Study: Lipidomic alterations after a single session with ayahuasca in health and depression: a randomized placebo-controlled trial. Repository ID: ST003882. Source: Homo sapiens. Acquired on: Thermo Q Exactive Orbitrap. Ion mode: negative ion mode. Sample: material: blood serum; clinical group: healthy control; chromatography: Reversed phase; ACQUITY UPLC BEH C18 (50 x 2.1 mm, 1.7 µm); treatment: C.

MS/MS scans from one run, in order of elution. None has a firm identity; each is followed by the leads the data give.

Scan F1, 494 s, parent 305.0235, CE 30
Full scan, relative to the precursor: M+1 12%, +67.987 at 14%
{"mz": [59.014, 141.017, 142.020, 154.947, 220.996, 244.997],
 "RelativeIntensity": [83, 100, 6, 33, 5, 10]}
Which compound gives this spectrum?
Probably not a sample metabolite as such: salt cluster ion, C8H12O8Na3-. (p = 0.97)

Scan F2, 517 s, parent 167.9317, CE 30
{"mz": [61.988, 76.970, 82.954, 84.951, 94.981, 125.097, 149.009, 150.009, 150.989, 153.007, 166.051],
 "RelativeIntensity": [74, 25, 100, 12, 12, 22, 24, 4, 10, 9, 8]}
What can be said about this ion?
No confident match or formula.

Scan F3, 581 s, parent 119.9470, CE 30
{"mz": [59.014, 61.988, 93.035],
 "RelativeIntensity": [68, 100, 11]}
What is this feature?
No confident match or formula.

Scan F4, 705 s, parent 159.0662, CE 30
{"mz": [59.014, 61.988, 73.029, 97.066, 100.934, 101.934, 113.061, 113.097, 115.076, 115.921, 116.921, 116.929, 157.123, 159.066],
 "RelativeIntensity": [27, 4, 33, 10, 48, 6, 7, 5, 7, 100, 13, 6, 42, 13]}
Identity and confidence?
Best ion formula, uncertain: C7H11O4-. Much of the strong signal is not assigned to this ion. The spectrum may be mixed.

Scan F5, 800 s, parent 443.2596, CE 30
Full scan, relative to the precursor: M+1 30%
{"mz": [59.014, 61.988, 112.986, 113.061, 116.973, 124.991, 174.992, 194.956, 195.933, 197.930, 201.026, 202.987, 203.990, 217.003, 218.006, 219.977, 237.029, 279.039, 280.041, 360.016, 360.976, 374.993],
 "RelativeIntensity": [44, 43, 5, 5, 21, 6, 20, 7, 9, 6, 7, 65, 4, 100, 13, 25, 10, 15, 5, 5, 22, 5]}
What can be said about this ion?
Fragments with one fitting formula: 113.061 C6H9O2-, 59.014 C2H3O2-.

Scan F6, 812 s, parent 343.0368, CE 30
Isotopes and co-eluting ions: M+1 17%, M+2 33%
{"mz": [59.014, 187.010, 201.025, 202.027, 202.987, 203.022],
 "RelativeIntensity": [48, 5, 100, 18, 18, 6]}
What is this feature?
Fragments with one fitting formula: 59.014 C2H3O2-. Candidate ion formulas, none certain: C10H16ClN2O7S- (score 0.11, explains 75%).
